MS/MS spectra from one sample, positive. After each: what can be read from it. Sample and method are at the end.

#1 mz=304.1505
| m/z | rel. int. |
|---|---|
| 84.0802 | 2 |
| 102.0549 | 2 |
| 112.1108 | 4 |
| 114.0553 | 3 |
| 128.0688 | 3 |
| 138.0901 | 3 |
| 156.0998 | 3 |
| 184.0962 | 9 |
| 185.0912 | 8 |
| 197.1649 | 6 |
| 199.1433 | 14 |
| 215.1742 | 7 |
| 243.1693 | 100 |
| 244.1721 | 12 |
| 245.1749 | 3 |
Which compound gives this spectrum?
Composition C12H22N3O6+; not identified further. This scan alone may not settle the call. Much of the strong signal is not assigned to this ion. tR 15 s.

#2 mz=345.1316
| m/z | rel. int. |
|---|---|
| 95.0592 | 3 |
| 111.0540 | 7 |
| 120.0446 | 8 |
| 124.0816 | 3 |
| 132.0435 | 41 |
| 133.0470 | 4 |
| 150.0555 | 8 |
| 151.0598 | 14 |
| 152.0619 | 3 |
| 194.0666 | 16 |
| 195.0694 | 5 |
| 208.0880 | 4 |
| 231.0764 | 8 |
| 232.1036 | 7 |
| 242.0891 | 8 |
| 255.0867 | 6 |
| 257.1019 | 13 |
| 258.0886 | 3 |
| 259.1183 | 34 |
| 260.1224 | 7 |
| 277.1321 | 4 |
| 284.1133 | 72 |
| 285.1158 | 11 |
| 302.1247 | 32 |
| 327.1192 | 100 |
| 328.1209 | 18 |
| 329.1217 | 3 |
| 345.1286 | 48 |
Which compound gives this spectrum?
Losses from the precursor: H2O to 327.1192, HNCO to 302.1247. No formula scored well. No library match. tR 61 s.

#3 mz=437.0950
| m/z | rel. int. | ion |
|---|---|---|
| 162.0540 | 14 | C9H8NO2+ |
| 163.0569 | 3 |  |
| 190.0494 | 2 |  |
| 230.0418 | 100 |  |
| 231.0450 | 10 |  |
| 246.0029 | 4 |  |
| 264.0183 | 8 |  |
| 282.0268 | 4 |  |
What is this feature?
Best ion formula, uncertain: C20H18N2NaO8+. Confidence 0.87. tR 102 s.

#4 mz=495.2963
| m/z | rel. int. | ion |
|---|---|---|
| 84.0798 | 2 | C5H10N+ |
| 100.0745 | 5 | C5H10NO+ |
| 112.1110 | 9 | C7H14N+ |
| 129.1374 | 4 | C7H17N2+ |
| 155.1171 | 11 | C8H15N2O+ |
| 169.1329 | 2 | C9H17N2O+ |
| 171.1482 | 2 | C9H19N2O+ |
| 212.1754 | 2 | C11H22N3O+ |
| 213.0904 | 3 | C14H13O2+ |
| 225.0899 | 11 | C15H13O2+ |
| 229.2020 | 3 |  |
| 253.0851 | 4 | C16H13O3+ |
| 271.0959 | 4 |  |
| 324.1587 | 3 | C20H22NO3+ |
| 350.1748 | 6 | C22H24NO3+ |
| 351.1769 | 2 |  |
| 368.1844 | 2 | C22H26NO4+ |
| 369.1843 | 2 | C26H25O2+ |
| 421.2122 | 11 | C25H29N2O4+ loss of C3H10N2 |
| 422.2151 | 4 |  |
| 438.2381 | 2 |  |
| 452.2540 | 10 | C26H34N3O4+ loss of C2H5N |
| 453.2574 | 3 |  |
| 466.2698 | 32 | C27H36N3O4+ loss of CH3N |
| 467.2729 | 10 |  |
| 478.2703 | 14 | C28H36N3O4+ loss of NH3 |
| 479.2732 | 5 |  |
| 495.2962 | 100 | C28H39N4O4+ (precursor) |
Annotation?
Ion C28H39N4O4+, likely [M+H]+ of C28H38N4O4; structure open. Likely class: Macrolactams. Confidence 0.76. tR 168 s.
Possible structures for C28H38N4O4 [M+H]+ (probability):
  O=C1CC2NCCCNCCCCN(CCCN1)C(=O)CCc1ccc(O)c(c1)Oc1ccc2cc1 (in silico), p=0.17
  not listed, p=0.83

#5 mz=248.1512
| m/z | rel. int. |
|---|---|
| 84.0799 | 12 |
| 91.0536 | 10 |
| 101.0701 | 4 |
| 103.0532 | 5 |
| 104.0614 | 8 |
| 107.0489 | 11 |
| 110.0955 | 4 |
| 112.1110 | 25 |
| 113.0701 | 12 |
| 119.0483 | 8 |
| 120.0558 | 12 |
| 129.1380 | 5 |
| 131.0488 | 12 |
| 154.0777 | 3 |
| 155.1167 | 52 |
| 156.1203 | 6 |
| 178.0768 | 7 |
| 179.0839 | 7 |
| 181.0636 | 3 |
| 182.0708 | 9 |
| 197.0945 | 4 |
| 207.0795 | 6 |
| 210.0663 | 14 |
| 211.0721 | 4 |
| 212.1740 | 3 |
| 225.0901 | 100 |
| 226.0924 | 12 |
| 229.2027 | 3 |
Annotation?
Small ions: 129.1380 C7H17N2+, 113.0701 C5H9N2O+, 112.1110 C7H14N+, 84.0799 C5H10N+. No formula scored well. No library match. tR 169 s.

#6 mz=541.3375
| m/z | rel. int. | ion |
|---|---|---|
| 98.0958 | 3 | C6H12N+ |
| 112.1118 | 11 | C7H14N+ |
| 129.1376 | 15 | C7H17N2+ |
| 136.0758 | 2 |  |
| 151.0747 | 8 | C9H11O2+ |
| 155.1160 | 3 | C8H15N2O+ |
| 163.0741 | 3 |  |
| 191.0691 | 68 | C11H11O3+ |
| 192.0731 | 8 |  |
| 206.1171 | 5 | C12H16NO2+ |
| 247.1442 | 4 | C14H19N2O2+ |
| 248.1284 | 15 |  |
| 249.1282 | 2 |  |
| 277.1885 | 3 | C16H25N2O2+ |
| 303.1683 | 6 | C17H23N2O3+ |
| 319.2029 | 7 | C23H27O+ |
| 320.2082 | 2 |  |
| 351.2757 | 4 |  |
| 360.2279 | 5 |  |
| 362.2424 | 6 | C20H32N3O3+ |
| 363.2469 | 3 |  |
| 377.2546 | 24 |  |
| 378.2584 | 5 |  |
| 393.2855 | 4 |  |
| 467.2575 | 2 |  |
| 524.3093 | 6 | C30H42N3O5+ loss of NH3 |
| 525.3186 | 2 |  |
| 541.3381 | 100 | C30H45N4O5+ (precursor) |
Which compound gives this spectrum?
Ion C30H45N4O5+, likely [M+H]+ of C30H44N4O5; structure open. Confidence 0.87. tR 172 s.

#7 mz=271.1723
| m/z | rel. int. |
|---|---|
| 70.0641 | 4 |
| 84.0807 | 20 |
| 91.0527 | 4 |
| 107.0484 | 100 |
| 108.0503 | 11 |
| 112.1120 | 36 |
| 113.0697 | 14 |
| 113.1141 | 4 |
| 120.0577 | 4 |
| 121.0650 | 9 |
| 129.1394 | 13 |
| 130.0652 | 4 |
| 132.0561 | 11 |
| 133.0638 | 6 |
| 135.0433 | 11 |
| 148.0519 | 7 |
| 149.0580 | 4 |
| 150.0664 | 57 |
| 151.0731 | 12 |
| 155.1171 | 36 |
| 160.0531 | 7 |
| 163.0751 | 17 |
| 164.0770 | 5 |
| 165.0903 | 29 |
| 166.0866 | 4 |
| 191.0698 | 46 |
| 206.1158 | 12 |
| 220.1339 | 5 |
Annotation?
Small ions: 112.1120 C7H14N+, 84.0807 C5H10N+. No formula scored well. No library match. tR 173 s.

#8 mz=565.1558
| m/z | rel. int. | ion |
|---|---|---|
| 295.0586 | 38 | C17H11O5+ |
| 307.0591 | 25 | C18H11O5+ |
| 325.0699 | 57 | C18H13O6+ |
| 337.0707 | 44 | C19H13O6+ |
| 349.0700 | 48 |  |
| 355.0815 | 26 | C19H15O7+ |
| 361.0687 | 22 |  |
| 379.0805 | 100 |  |
| 380.0847 | 22 |  |
| 391.0805 | 80 |  |
| 392.0836 | 21 |  |
| 397.0906 | 23 | C21H17O8+ |
| 403.0808 | 19 | C23H15O7+ |
| 409.0904 | 100 |  |
| 410.0954 | 25 |  |
| 421.0908 | 24 | C23H17O8+ |
| 427.1007 | 61 | C22H19O9+ |
| 428.1050 | 18 |  |
| 433.0915 | 35 |  |
| 439.1016 | 19 | C23H19O9+ |
| 445.0946 | 21 | C18H21O13+ |
| 457.1076 | 22 | C23H21O10+ |
| 469.1129 | 21 | C24H21O10+ loss of C2H8O4 |
| 481.1117 | 36 | C25H21O10+ loss of CH8O4 |
| 493.1117 | 30 | C26H21O10+ loss of H8O4 |
| 511.1233 | 60 | C26H23O11+ loss of 3 H2O |
| 512.1258 | 18 |  |
| 529.1324 | 29 | C26H25O12+ loss of 2 H2O |
Annotation?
Composition C26H29O14+; not identified further. Likely class: Flavonoids. Confidence 1.00. tR 179 s.

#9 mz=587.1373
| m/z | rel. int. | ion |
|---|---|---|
| 86.0977 | 5 |  |
| 110.0687 | 5 |  |
| 136.0751 | 11 |  |
| 167.0326 | 6 | C8H7O4+ |
| 195.0638 | 5 | C10H11O4+ |
| 227.1017 | 5 | C13H16NaO2+ |
| 407.0785 | 7 |  |
| 408.0699 | 6 |  |
| 413.0656 | 5 |  |
| 437.0826 | 18 |  |
| 461.0954 | 9 |  |
| 467.0950 | 10 |  |
| 479.0886 | 12 | C23H20NaO10+ |
| 480.1051 | 7 |  |
| 491.0907 | 7 |  |
| 497.1044 | 39 |  |
| 498.1145 | 15 |  |
| 509.1044 | 18 |  |
| 515.0952 | 6 |  |
| 527.1154 | 13 |  |
| 533.1096 | 7 |  |
| 534.1332 | 7 |  |
| 551.1158 | 18 |  |
| 552.1199 | 10 |  |
| 558.0157 | 19 |  |
| 569.1257 | 54 | C26H26NaO13+ loss of H2O |
| 570.1291 | 23 |  |
| 587.1365 | 100 | C26H28NaO14+ (precursor) |
Annotation?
Likely Schaftoside, O=c1cc(-c2ccc(O)cc2)oc2c(C3OCC(O)C(O)C3O)c(O)c(C3OC(CO)C(O)C(O)C3O)c(O)c12 or a close isomer (C26H28O14, [M+Na]+). Likely class: Flavonoids. Confidence 0.71. tR 180 s.
Possible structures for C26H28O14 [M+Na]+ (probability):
  Schaftoside, O=c1cc(-c2ccc(O)cc2)oc2c(C3OCC(O)C(O)C3O)c(O)c(C3OC(CO)C(O)C(O)C3O)c(O)c12, p=0.36
  Isoschaftoside, O=c1cc(-c2ccc(O)cc2)oc2c(C3OC(CO)C(O)C(O)C3O)c(O)c(C3OCC(O)C(O)C3O)c(O)c12, p=0.15
  Apigenin 6-C-glucoside 8-C-arabinoside, O=c1cc(-c2ccc(O)cc2)oc2c(C3OC(CO)C(O)C3O)c(O)c(C3OC(CO)C(O)C(O)C3O)c(O)c12, p=0.11
  COc1ccc(-c2cc(=O)c3c(O)c(C4OCC(O)C(O)C4O)c(O)c(C4OCC(O)C(O)C4O)c3o2)cc1O, p=0.05
  O=c1cc(-c2ccc(O)cc2)oc2c(C3OC(CO)C(O)C(O)C3O)c(O)c(C3OC(CO)C(O)C3O)c(O)c12, p=0.03
  not listed, p=0.30

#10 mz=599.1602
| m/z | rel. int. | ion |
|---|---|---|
| 167.0686 | 20 | C9H11O3+ |
| 168.0697 | 3 |  |
| 177.0522 | 3 |  |
| 181.0486 | 100 | C9H9O4+ |
| 182.0518 | 7 |  |
| 207.0622 | 3 |  |
| 209.0805 | 18 | C11H13O4+ |
Identity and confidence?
Best ion formula, uncertain: C26H31O16+. Confidence 0.53. tR 190 s.

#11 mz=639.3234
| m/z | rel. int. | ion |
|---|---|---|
| 116.0690 | 26 | C5H10NO2+ |
| 120.0803 | 17 | C8H10N+ |
| 181.0472 | 11 |  |
| 187.1428 | 16 | C9H19N2O2+ |
| 200.0900 | 11 | C9H14NO4+ |
| 215.1367 | 14 | C10H19N2O3+ |
| 218.1009 | 25 | C9H16NO5+ |
| 236.1115 | 20 | C9H18NO6+ |
| 251.1367 | 21 | C13H19N2O3+ |
| 263.1383 | 100 | C14H19N2O3+ |
| 264.1406 | 19 |  |
| 265.1546 | 45 | C14H21N2O3+ |
| 269.1503 | 14 |  |
| 279.1327 | 32 | C14H19N2O4+ |
| 293.1481 | 42 | C15H21N2O4+ |
| 295.1642 | 75 | C15H23N2O4+ |
| 297.1453 | 18 | C19H21O3+ |
| 313.1743 | 56 | C15H25N2O5+ |
| 323.1597 | 52 |  |
| 331.1856 | 49 |  |
| 341.1703 | 24 |  |
| 359.1811 | 16 |  |
| 426.2018 | 12 |  |
| 440.2165 | 26 |  |
| 470.2289 | 29 | C18H36N3O11+ |
| 471.2322 | 11 |  |
| 555.2789 | 15 |  |
| 585.2915 | 16 | C30H41N4O8+ loss of 3 H2O |
Which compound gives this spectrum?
Best ion formula, uncertain: C30H47N4O11+. Confidence 0.64. tR 197 s.
Possible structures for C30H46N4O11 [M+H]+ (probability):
  CC(C)CC(NC(=O)C(NCC(=O)C(O)C(O)C(O)CO)C(C)O)C(=O)NC(Cc1ccccc1)C(=O)N1CCCC1C(=O)O (in silico), p=0.14
  not listed, p=0.86

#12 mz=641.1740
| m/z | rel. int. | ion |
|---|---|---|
| 153.0521 | 2 |  |
| 167.0694 | 28 | C9H11O3+ |
| 168.0719 | 3 |  |
| 177.0546 | 3 |  |
| 181.0489 | 100 | C9H9O4+ |
| 182.0514 | 11 |  |
| 209.0801 | 25 | C11H13O4+ |
| 210.0833 | 4 |  |
| 331.0810 | 7 | C17H15O7+ |
| 332.0847 | 2 |  |
Best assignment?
Best ion formula, uncertain: C28H33O17+. Confidence 0.67. tR 215 s.

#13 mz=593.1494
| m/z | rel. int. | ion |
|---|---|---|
| 136.0749 | 3 |  |
| 137.0585 | 27 | C8H9O2+ |
| 148.0846 | 3 |  |
| 151.0383 | 10 | C8H7O3+ |
| 153.0531 | 3 |  |
| 167.0707 | 8 |  |
| 179.0691 | 17 | C10H11O3+ |
| 180.0710 | 3 |  |
| 181.0490 | 100 | C9H9O4+ |
| 182.0506 | 13 |  |
| 209.0820 | 4 |  |
| 209.1328 | 14 | C16H17+ |
| 287.0544 | 7 | C15H11O6+ |
| 333.2221 | 5 |  |
| 351.2314 | 6 |  |
| 476.2493 | 8 |  |
| 478.2669 | 4 |  |
| 590.2889 | 3 |  |
Annotation?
Best ion formula, uncertain: C27H29O15+. Confidence 0.53. tR 220 s.

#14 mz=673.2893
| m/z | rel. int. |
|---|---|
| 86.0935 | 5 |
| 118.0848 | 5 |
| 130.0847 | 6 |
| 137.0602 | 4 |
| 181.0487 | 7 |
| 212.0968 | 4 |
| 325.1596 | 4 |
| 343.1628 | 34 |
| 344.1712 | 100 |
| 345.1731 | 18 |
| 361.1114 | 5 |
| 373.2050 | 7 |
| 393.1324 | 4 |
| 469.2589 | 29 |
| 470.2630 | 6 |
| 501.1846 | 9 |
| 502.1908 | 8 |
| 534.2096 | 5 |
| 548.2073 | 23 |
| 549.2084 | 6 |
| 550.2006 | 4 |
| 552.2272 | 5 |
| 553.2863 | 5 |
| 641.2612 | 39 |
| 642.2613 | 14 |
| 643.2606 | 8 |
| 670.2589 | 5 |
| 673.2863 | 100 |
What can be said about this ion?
Losses from the precursor: CH4O to 641.2612. Small ions: 118.0848 C5H12NO2+. No formula scored well. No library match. tR 223 s.

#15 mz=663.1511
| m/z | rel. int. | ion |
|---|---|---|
| 146.0631 | 6 |  |
| 151.0382 | 100 | C8H7O3+ |
| 152.0429 | 18 |  |
| 174.0551 | 16 |  |
| 181.0495 | 26 | C9H9O4+ |
| 182.0523 | 5 |  |
| 203.0299 | 28 | C9H8NaO4+ |
| 209.0801 | 5 | C11H13O4+ |
| 249.0748 | 6 | C13H13O5+ |
| 257.0288 | 6 | C10H9O8+ |
| 275.0363 | 11 |  |
| 303.1348 | 9 |  |
| 313.1168 | 14 | C20H18NaO2+ |
| 345.1407 | 7 |  |
| 405.0753 | 7 | C17H18NaO10+ |
| 416.1586 | 6 |  |
| 430.1800 | 6 |  |
| 437.1039 | 10 |  |
| 455.0810 | 11 | C19H19O13+ |
| 456.0896 | 6 |  |
| 465.0983 | 23 |  |
| 474.1670 | 12 |  |
| 475.1643 | 6 |  |
| 483.1161 | 32 |  |
| 526.2202 | 6 |  |
| 615.2423 | 18 |  |
| 660.1774 | 6 |  |
| 663.1532 | 53 | C28H32NaO17+ (precursor) |
Which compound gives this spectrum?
Ion C28H32NaO17+, likely [M+Na]+ of C28H32O17; structure open. Likely class: Tannins. Confidence 0.84. tR 225 s.

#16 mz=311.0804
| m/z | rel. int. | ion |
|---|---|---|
| 92.0487 | 13 | C6H6N+ from *c1ccc(N)cc1 |
| 108.0434 | 34 | C6H6NO+ |
| 127.0493 | 3 |  |
| 141.0523 | 5 |  |
| 154.0606 | 10 | C6H8N3O2+ from *Nc1cc(OC)nc(OC)n1 |
| 155.0673 | 7 |  |
| 156.0106 | 44 | C6H6NO2S+ from *S(=O)(=O)c1ccc(N)cc1 |
| 156.0758 | 100 | C6H10N3O2+ from *Nc1cc(OC)nc(OC)n1 |
| 157.0132 | 3 |  |
| 157.0792 | 6 |  |
| 173.0577 | 8 |  |
| 218.0221 | 10 | C6H8N3O4S+ from *S(=O)(=O)Nc1cc(OC)nc(OC)n1 |
| 230.0794 | 5 |  |
| 245.1029 | 12 | C12H13N4O2+ loss of H2O2S |
| 311.0800 | 23 | C12H15N4O4S+ (precursor) |
What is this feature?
[M+H]+ of C12H14N4O4S, probably Sulfadimethoxine, COc1cc(NS(=O)(=O)c2ccc(N)cc2)nc(OC)n1. Likely class: Benzene and substituted derivatives. Confidence 0.79. tR 229 s.
Possible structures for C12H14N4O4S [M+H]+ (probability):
  Sulfadimethoxine, COc1cc(NS(=O)(=O)c2ccc(N)cc2)nc(OC)n1, p=0.79
  sulphamoprine, COc1cc(OC)nc(NS(=O)(=O)c2ccc(N)cc2)n1, p=0.09
  Sulfadoxine, COc1ncnc(NS(=O)(=O)c2ccc(N)cc2)c1OC, p=0.05
  not listed, p=0.07

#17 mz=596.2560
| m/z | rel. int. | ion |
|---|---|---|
| 126.0209 | 16 | C2H8NO3S+ |
| 145.1004 | 2 |  |
| 159.1162 | 6 | C12H15+ |
| 185.1330 | 3 |  |
| 199.1477 | 7 | C15H19+ |
| 208.0637 | 15 | C7H14NO4S+ |
| 209.1314 | 8 | C16H17+ |
| 211.1454 | 3 |  |
| 213.1640 | 6 |  |
| 225.1630 | 3 |  |
| 227.1421 | 16 | C16H19O+ |
| 227.1776 | 8 | C17H23+ |
| 228.1465 | 3 |  |
| 229.1576 | 3 |  |
| 241.1939 | 4 |  |
| 248.0959 | 2 |  |
| 295.2046 | 3 |  |
| 295.2430 | 3 |  |
| 309.2564 | 2 |  |
| 319.2408 | 19 |  |
| 320.2460 | 6 |  |
| 337.2522 | 58 |  |
| 338.2547 | 17 |  |
| 352.1579 | 3 |  |
| 462.2669 | 100 |  |
| 463.2708 | 34 |  |
| 464.2667 | 8 | C22H42NO7S+ |
| 480.2784 | 7 |  |
What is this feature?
Tentatively 3-Sulfocholyltaurine, CC(CCC(=O)NCCS(=O)(=O)O)C1CCC2C3C(O)CC4CC(OS(=O)(=O)O)CCC4(C)C3CC(O)C12C or a related isomer (C26H45NO10S2, [M+H]+). Likely class: Steroids and steroid derivatives. Confidence 0.53. tR 237 s.
Possible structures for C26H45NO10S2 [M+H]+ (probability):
  3-Sulfocholyltaurine, CC(CCC(=O)NCCS(=O)(=O)O)C1CCC2C3C(O)CC4CC(OS(=O)(=O)O)CCC4(C)C3CC(O)C12C, p=0.40
  CC(CCC(=O)NCCS(=O)(=O)O)C1CCC2C3C(OS(=O)(=O)O)CC4CC(O)CCC4(C)C3CC(O)C12C, p=0.13
  CC(CCC(=O)NCCS(=O)(=O)O)C1CCC2C3C(OS(=O)(=O)O)C(O)C4CC(O)CCC4(C)C3CCC12C, p=0.06
  not listed, p=0.41

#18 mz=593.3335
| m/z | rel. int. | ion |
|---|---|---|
| 343.1651 | 67 |  |
| 344.1723 | 100 | C22H22N3O+ |
| 345.1768 | 25 |  |
| 346.1780 | 3 |  |
| 466.2325 | 2 |  |
| 468.2487 | 18 |  |
| 469.2544 | 15 | C28H37O6+ |
| 470.2631 | 13 |  |
| 471.2651 | 3 |  |
| 591.3182 | 5 |  |
| 593.3328 | 32 | C33H45N4O6+ (precursor) |
Identity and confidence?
Ion C33H45N4O6+, likely [M+H]+ of C33H44N4O6; structure open. Likely class: Tetrapyrroles and derivatives. Confidence 0.88. tR 248 s.
Possible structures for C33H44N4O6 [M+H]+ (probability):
  CCC1=C(C)C(=O)NC1CC1=NC(=Cc2[nH]c(CC3NC(=O)C(CC)C3C)c(C)c2CCC(=O)O)C(CCC(=O)O)=C1C (in silico), p=0.12
  CCC=C(C)C(Cc1[nH]c(C=C2N=C(CC3NC(=O)C(C)=C3CC)C(C)=C2CCC(=O)O)c(CCC(=O)O)c1C)NC=O, p=0.04
  not listed, p=0.84

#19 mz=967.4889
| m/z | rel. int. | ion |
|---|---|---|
| 133.0476 | 1 | C5H9O4+ |
| 141.0155 | 1 | C4H6NaO4+ |
| 343.0600 | 1 |  |
| 349.1417 | 1 | C22H21O4+ |
| 361.0764 | 7 | C14H17O11+ |
| 362.0813 | 1 |  |
| 421.3481 | 1 | C23H49O6+ |
| 422.3484 | 1 |  |
| 439.3603 | 1 |  |
| 440.3610 | 1 |  |
| 629.4044 | 5 |  |
| 630.4138 | 2 |  |
| 795.4375 | 1 | C38H67O17+ |
| 795.9485 | 1 |  |
| 851.4073 | 1 |  |
| 869.4203 | 1 |  |
| 870.4203 | 1 |  |
| 965.4717 | 1 |  |
| 967.4895 | 100 | C47H76NaO19+ (precursor) |
Annotation?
Best ion formula, uncertain: C47H76NaO19+. Confidence 0.69. tR 255 s.
Possible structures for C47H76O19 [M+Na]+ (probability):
  Kudzusaponin SA2, CC1(C)CC2C3=CCC4C5(C)CCC(OC6OC(C(=O)O)C(O)C(O)C6OC6OC(CO)C(O)C(O)C6O)C(C)(CO)C5CCC4(C)C3(C)CCC2(C)C(OC2OCC(O)C(O)C2O)C1O, p=0.31
  CC1(C)CC2C3=CCC4C5(C)CCC(OC6OC(C(=O)O)C(O)C(O)C6OC6OC(CO)C(O)C(O)C6O)C(C)(CO)C5CCC4(C)C3(C)CCC2(C)C(O)C1OC1OCC(O)C(O)C1O, p=0.13
  not listed, p=0.56

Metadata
Sample origin: Mus musculus
Mass spectrometer: maXis
This injection: time: day 15; sex: male; treatment: Salmonella infection; material: feces; method: C18 reverse phase, positive ESI, Bruker maXis Impact; extract: 50% methanol; health: healthy
Project: SEED - Mouse Fecal Samples
